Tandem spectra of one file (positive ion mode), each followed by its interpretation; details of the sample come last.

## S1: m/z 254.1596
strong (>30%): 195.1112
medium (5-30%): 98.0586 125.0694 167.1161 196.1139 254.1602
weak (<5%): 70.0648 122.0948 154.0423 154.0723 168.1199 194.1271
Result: [M+H]+ of C11H19N5O2; a weak lead is Verpacamide A, NC(N)=NCCCC1NC(=O)C2CCCN2C1=O or something close to it. Class: Carboxylic acids and derivatives. Confidence 0.58. Observed at 25 s.
Possible structures for C11H19N5O2 [M+H]+ (probability): Verpacamide A, NC(N)=NCCCC1NC(=O)C2CCCN2C1=O: 0.58; not listed: 0.42
Assigned peaks: 254.1602 C11H20N5O2+ precursor; 195.1112 C10H15N2O2+ (loss of CH5N3); 194.1271 C10H16N3O+ (loss of CH4N2O); 167.1161 C9H15N2O+ (loss of C2H5N3O); 125.0694 C6H9N2O+; 98.0586 C5H8NO+

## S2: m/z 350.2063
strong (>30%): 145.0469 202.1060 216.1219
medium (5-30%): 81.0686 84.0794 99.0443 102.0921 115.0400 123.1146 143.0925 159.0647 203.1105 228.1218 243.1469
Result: Small ions: 102.0921 C5H12NO+, 84.0794 C5H10N+. Tentative formulas, best first: C18H28N3O4+ (89% of fragment height). Observed at 222 s.

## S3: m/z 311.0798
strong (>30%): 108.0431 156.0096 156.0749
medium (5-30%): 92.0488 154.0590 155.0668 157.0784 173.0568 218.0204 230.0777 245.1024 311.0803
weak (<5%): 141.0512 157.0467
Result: Likely Sulfadimethoxine, COc1cc(NS(=O)(=O)c2ccc(N)cc2)nc(OC)n1 (C12H14N4O4S, [M+H]+). Class: Benzene and substituted derivatives. Confidence 0.79. Observed at 263 s.
Possible structures for C12H14N4O4S [M+H]+ (probability): Sulfadimethoxine, COc1cc(NS(=O)(=O)c2ccc(N)cc2)nc(OC)n1: 0.79; sulphamoprine, COc1cc(OC)nc(NS(=O)(=O)c2ccc(N)cc2)n1: 0.09; Sulfadoxine, COc1ncnc(NS(=O)(=O)c2ccc(N)cc2)c1OC: 0.05; not listed: 0.07
Assigned peaks: 311.0803 C12H15N4O4S+ precursor; 245.1024 C12H13N4O2+ (loss of H2O2S); 218.0204 C6H8N3O4S+ (loss of C6H7N); 156.0749 C6H10N3O2+; 156.0096 C6H6NO2S+; 154.0590 C6H8N3O2+; 108.0431 C6H6NO+; 92.0488 C6H6N+

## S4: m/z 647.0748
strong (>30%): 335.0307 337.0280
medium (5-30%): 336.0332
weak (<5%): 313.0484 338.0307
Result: Tentatively Cc1cc(C)nc(NS(=O)(=O)c2ccc(N)c(Cl)c2)n1 (C12H13ClN4O2S, [2M+Na]+). Class: Benzene and substituted derivatives. Another ion of the same compound would help confirm this. Confidence 0.58. Observed at 253 s.

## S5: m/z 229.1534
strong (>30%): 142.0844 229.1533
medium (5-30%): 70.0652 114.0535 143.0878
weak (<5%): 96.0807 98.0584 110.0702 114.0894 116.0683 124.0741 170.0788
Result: Tentatively Tmap, CC(C(=O)N1CCCC1C(=O)[O-])[N+](C)(C)C (C11H21N2O3, [M]+). Confidence 0.69. Observed at 23 s.
Possible structures (probability): Tmap, CC(C(=O)N1CCCC1C(=O)[O-])[N+](C)(C)C as [M]+: 0.69; C[N+](C)(C)CCC(=O)N1CCCC1C(=O)O as [M]+ (in silico): 0.03; not listed: 0.28
Assigned peaks: 229.1533 C11H21N2O3+ precursor; 142.0844 C7H12NO2+ (loss of C4H9NO); 124.0741 C7H10NO+; 114.0535 C5H8NO2+; 96.0807 C6H10N+; 70.0652 C4H8N+

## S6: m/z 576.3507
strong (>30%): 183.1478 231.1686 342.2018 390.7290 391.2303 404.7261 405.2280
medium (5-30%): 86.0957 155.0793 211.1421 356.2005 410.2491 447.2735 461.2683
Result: Small ions: 86.0957 C5H12N+. Observed at 276 s.

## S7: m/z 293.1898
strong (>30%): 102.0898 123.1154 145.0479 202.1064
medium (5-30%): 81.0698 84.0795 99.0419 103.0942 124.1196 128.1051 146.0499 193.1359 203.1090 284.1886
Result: Small ions: 84.0795 C5H10N+, 81.0698 C6H9+. Observed at 189 s.

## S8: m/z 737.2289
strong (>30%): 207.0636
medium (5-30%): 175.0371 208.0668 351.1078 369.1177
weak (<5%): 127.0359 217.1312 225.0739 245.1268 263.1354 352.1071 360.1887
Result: Likely formula C34H42O19 ([M+H-H2O]+, ion C34H41O18+). Confidence 0.95. Observed at 269 s.
Possible structures for C34H42O19 [M+H-H2O]+ (probability): 1,2-Disinapoylgentiobiose, COc1cc(C=CC(=O)OC2OC(COC3OC(CO)C(O)C(O)C3O)C(O)C(O)C2OC(=O)C=Cc2cc(OC)c(O)c(OC)c2)cc(OC)c1O: 0.06; 3',6-Disinapoylsucrose, COc1cc(C=CC(=O)OCC2OC(OC3(CO)OC(CO)C(O)C3OC(=O)C=Cc3cc(OC)c(O)c(OC)c3)C(O)C(O)C2O)cc(OC)c1O: 0.06; COc1cc(C=CC(=O)OCC2OC(CO)(OC3OC(CO)C(O)C(OC(=O)C=Cc4cc(OC)c(O)c(OC)c4)C3O)C(O)C2O)cc(OC)c1O: 0.03; not listed: 0.85
Assigned peaks: 369.1177 C17H21O9+; 207.0636 C11H11O4+; 175.0371 C10H7O3+

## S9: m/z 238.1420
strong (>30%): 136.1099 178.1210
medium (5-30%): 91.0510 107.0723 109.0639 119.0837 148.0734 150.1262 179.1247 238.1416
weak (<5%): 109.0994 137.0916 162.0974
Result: Likely formula C13H19NO3 ([M+H]+, ion C13H20NO3+). Confidence 0.85. Observed at 330 s.
Assigned peaks: 238.1416 C13H20NO3+ precursor; 178.1210 C11H16NO+ (loss of C2H4O2); 150.1262 C10H16N+ (loss of C3H4O3); 148.0734 C9H10NO+ (loss of C4H10O2); 136.1099 C9H14N+; 119.0837 C9H11+; 109.0994 C8H13+; 109.0639 C7H9O+

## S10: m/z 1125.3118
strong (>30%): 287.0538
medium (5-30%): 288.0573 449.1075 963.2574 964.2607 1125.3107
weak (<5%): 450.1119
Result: [M]+ of C53H57O27; a weak lead is COc1cc(C=CC(=O)OCC2OC(OC3C(Oc4cc5c(OC6OC(CO)C(O)C(O)C6O)cc(O)cc5[o+]c4-c4ccc(O)c(O)c4)OC(COC(=O)C=Cc4ccc(O)cc4)C(O)C3O)C(O)C(O)C2O)cc(OC)c1O or something close to it. Class: Flavonoids. Confidence 0.53. Observed at 237 s.
Assigned peaks: 287.0538 C15H11O6+

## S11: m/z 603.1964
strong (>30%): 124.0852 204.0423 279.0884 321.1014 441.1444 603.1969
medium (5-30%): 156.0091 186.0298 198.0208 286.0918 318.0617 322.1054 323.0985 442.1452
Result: [M+H]+ of C24H34N4O12S; a weak lead is Cc1cc(C)nc(NS(=O)(=O)c2ccc(NC3OC(CO)C(OC4OC(CO)C(O)C(O)C4O)C(O)C3O)cc2)n1 or something close to it. Class: Benzene and substituted derivatives. Confidence 0.63. Observed at 59 s.
Possible structures for C24H34N4O12S [M+H]+ (probability): Cc1cc(C)nc(NS(=O)(=O)c2ccc(NC3OC(CO)C(OC4OC(CO)C(O)C(O)C4O)C(O)C3O)cc2)n1: 0.63; not listed: 0.37
Assigned peaks: 603.1969 C24H35N4O12S+ precursor; 279.0884 C12H15N4O2S+; 156.0091 C6H6NO2S+; 124.0852 C6H10N3+

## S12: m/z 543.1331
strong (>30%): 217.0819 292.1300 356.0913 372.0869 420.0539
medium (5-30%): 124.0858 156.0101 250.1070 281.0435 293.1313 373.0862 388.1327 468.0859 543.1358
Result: Tentative formulas, best first: C17H28N4O14P+ (100% of fragment height). Observed at 211 s.

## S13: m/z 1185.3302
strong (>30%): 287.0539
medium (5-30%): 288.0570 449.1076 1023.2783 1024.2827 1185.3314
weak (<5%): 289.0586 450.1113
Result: [M]+ of C55H61O29; a weak lead is COc1cc(C=CC(=O)OCC2OC(Oc3cc4c(OC5OC(CO)C(O)C(O)C5O)cc(O)cc4[o+]c3-c3ccc(O)c(O)c3)C(OC3OC(CO)C(O)C(O)C3OC(=O)C=Cc3cc(OC)c(O)c(OC)c3)C(O)C2O)cc(OC)c1O or something close to it. Confidence 0.52. Observed at 240 s.
Assigned peaks: 1185.3314 C55H61O29+ precursor; 287.0539 C15H11O6+

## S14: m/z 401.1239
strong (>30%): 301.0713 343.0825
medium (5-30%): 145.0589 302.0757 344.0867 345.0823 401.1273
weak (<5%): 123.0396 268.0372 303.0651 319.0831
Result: Ion formula C17H22N4NaO4S+; adduct and structure open. Another ion of the same compound would help confirm this. Observed at 220 s.

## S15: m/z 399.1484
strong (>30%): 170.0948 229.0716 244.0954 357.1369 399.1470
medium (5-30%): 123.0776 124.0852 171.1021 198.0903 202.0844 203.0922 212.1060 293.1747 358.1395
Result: Likely formula C20H22N4O3S ([M+H]+, ion C20H23N4O3S+). Confidence 0.80. Observed at 299 s.
Possible structures for C20H22N4O3S [M+H]+ (probability): CC(=O)c1cc(C)n(-c2ccc(S(=O)(=O)Nc3nc(C)cc(C)n3)cc2)c1C (in silico): 0.17; not listed: 0.83
Assigned peaks: 399.1470 C20H23N4O3S+ precursor; 357.1369 C18H21N4O2S+ (loss of C2H2O); 293.1747 C18H21N4+; 202.0844 C12H12NO2+; 170.0948 C12H12N+; 124.0852 C6H10N3+

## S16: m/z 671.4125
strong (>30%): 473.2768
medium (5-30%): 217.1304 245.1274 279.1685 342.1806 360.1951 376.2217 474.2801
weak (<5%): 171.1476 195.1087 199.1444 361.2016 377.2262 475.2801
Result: [M+H]+ of C35H54N6O7; a weak lead is CC(C)CC(NC(=O)C(Cc1ccccc1)NC(=O)C1CCCN1C(=O)C1CCCN1C(=O)C(NC(=O)C(N)C(C)C)C(C)C)C(=O)O or something close to it. Class: Polypeptides. Confidence 0.58. Observed at 273 s.
Possible structures for C35H54N6O7 [M+H]+ (probability): CC(C)CC(NC(=O)C(Cc1ccccc1)NC(=O)C1CCCN1C(=O)C1CCCN1C(=O)C(NC(=O)C(N)C(C)C)C(C)C)C(=O)O: 0.58; CCC(C)C(NC(=O)C(Cc1ccccc1)NC(=O)C1CCCN1C(=O)C1CCCN1C(=O)C(NC(=O)C(N)C(C)C)C(C)C)C(=O)O (in silico): 0.05; not listed: 0.37
Assigned peaks: 217.1304 C13H17N2O+

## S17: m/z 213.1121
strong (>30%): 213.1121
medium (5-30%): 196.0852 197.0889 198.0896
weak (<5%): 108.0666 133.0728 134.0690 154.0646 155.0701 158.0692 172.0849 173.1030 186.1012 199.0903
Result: Ion formula C12H13N4+; adduct and structure open. This scan alone may not settle the call. Confidence 0.98. Observed at 178 s.
Assigned peaks: 213.1121 C12H13N4+ precursor; 196.0852 C12H10N3+ (loss of NH3); 186.1012 C11H12N3+ (loss of HCN); 172.0849 C10H10N3+ (loss of C2H3N); 158.0692 C9H8N3+ (loss of C3H5N); 154.0646 C11H8N+ (loss of CH5N3); 134.0690 C7H8N3+ (loss of C5H5N)

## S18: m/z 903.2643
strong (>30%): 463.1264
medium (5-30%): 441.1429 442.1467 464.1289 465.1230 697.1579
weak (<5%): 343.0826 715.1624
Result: Tentatively Cc1cc(C)nc(NS(=O)(=O)c2ccc(NC3OC(CO)C(O)C(O)C3O)cc2)n1 (C18H24N4O7S, [2M+Na]+). Class: Benzene and substituted derivatives. Another ion of the same compound would help confirm this. Confidence 0.69. Observed at 64 s.

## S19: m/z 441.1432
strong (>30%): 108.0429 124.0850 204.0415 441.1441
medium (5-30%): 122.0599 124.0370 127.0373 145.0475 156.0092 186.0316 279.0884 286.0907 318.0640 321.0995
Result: Likely Cc1cc(C)nc(NS(=O)(=O)c2ccc(NC3OC(CO)C(O)C(O)C3O)cc2)n1 (C18H24N4O7S, [M+H]+). Class: Benzene and substituted derivatives. Confidence 0.75. Observed at 96 s.
Possible structures for C18H24N4O7S [M+H]+ (probability): Cc1cc(C)nc(NS(=O)(=O)c2ccc(NC3OC(CO)C(O)C(O)C3O)cc2)n1: 0.75; not listed: 0.25
Assigned peaks: 441.1441 C18H25N4O7S+ precursor; 279.0884 C12H15N4O2S+; 156.0092 C6H6NO2S+; 145.0475 C6H9O4+; 127.0373 C6H7O3+; 124.0850 C6H10N3+; 124.0370 C6H6NO2+; 122.0599 C7H8NO+; 108.0429 C6H6NO+

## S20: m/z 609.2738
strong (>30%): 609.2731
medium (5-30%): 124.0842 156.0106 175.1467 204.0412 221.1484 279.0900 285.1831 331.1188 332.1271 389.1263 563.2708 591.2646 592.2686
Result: Tentative formulas, best first: C28H41N4O11+ (100% of fragment height). Observed at 322 s.

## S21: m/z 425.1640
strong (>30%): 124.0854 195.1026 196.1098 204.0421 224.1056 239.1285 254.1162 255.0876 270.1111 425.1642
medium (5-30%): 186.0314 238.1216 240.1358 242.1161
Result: Tentative formulas, best first: C22H25N4O3S+ (100% of fragment height). Observed at 335 s.

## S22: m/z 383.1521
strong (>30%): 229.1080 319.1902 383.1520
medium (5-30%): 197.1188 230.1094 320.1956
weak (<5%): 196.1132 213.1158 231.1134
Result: Tentative formulas, best first: C20H23N4O2S+ (92% of fragment height). Observed at 168 s.

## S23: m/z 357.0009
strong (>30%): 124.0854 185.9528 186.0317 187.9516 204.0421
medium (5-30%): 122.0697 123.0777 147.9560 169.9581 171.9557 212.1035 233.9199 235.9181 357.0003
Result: Likely Cc1cc(C)nc(NS(=O)(=O)c2ccc(N)c(Br)c2)n1 (C12H13BrN4O2S, [M+H]+). Class: Benzene and substituted derivatives. Confidence 0.72. Observed at 261 s.
Possible structures for C12H13BrN4O2S [M+H]+ (probability): Cc1cc(C)nc(NS(=O)(=O)c2ccc(N)c(Br)c2)n1: 0.72; not listed: 0.28
Assigned peaks: 357.0003 C12H14BrN4O2S+ precursor; 233.9199 C6H5BrNO2S+; 186.0317 C6H8N3O2S+; 185.9528 C6H5BrNO+; 169.9581 C6H5BrN+; 124.0854 C6H10N3+; 122.0697 C6H8N3+

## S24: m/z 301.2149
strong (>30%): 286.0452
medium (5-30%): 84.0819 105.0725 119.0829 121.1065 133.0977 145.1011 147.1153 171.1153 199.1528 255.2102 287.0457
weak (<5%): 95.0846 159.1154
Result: Ion formula probably C20H29O2+. Much of the strong signal is not assigned to this ion. Observed at 294 s.

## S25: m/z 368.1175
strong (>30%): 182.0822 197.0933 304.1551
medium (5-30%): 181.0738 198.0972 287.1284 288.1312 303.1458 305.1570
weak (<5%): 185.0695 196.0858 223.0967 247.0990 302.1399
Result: Unknown. Observed at 179 s.

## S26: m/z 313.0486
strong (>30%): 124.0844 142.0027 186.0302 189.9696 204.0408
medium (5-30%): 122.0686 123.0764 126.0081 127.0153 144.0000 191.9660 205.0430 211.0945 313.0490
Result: Tentatively Cc1cc(C)nc(NS(=O)(=O)c2ccc(N)c(Cl)c2)n1 (C12H13ClN4O2S, [M+H]+). Class: Benzene and substituted derivatives. Confidence 0.65. Observed at 251 s.
Possible structures for C12H13ClN4O2S [M+H]+ (probability): Cc1cc(C)nc(NS(=O)(=O)c2ccc(N)c(Cl)c2)n1: 0.65; Cc1cc(C)nc(NS(=O)(=O)c2ccc(N)cc2Cl)n1: 0.05; not listed: 0.30
Assigned peaks: 313.0490 C12H14ClN4O2S+ precursor; 211.0945 C12H11N4+; 189.9696 C6H5ClNO2S+; 126.0081 C6H5ClN+; 124.0844 C6H10N3+; 122.0686 C6H8N3+

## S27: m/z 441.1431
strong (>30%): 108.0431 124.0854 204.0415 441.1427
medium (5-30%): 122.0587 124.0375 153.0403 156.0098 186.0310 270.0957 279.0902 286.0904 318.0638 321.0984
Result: Likely Cc1cc(C)nc(NS(=O)(=O)c2ccc(NC3OC(CO)C(O)C(O)C3O)cc2)n1 (C18H24N4O7S, [M+H]+). Confidence 0.75. Observed at 55 s.
Possible structures for C18H24N4O7S [M+H]+ (probability): Cc1cc(C)nc(NS(=O)(=O)c2ccc(NC3OC(CO)C(O)C(O)C3O)cc2)n1: 0.75; not listed: 0.25
Assigned peaks: 441.1427 C18H25N4O7S+ precursor; 156.0098 C6H6NO2S+; 153.0403 C5H5N4O2+; 124.0854 C6H10N3+; 124.0375 C6H6NO2+; 122.0587 C7H8NO+; 108.0431 C6H6NO+

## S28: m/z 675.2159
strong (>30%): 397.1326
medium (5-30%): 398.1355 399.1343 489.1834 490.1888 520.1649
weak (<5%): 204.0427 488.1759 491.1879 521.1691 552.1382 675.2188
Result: Tentative formulas, best first: C23H39N4O19+ (100% of fragment height). Observed at 310 s.

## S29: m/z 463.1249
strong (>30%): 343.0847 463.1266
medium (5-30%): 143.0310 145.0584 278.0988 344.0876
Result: Likely Cc1cc(C)nc(NS(=O)(=O)c2ccc(NC3OC(CO)C(O)C(O)C3O)cc2)n1 (C18H24N4O7S, [M+Na]+). Class: Benzene and substituted derivatives. Another ion of the same compound would help confirm this. Confidence 0.71. Observed at 68 s.

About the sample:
Instrument: maXis
Run type: blank
Method: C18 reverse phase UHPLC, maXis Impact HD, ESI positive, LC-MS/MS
Data set: GFOP - Food - Italy - Italy plate1
Keywords: food, Italy
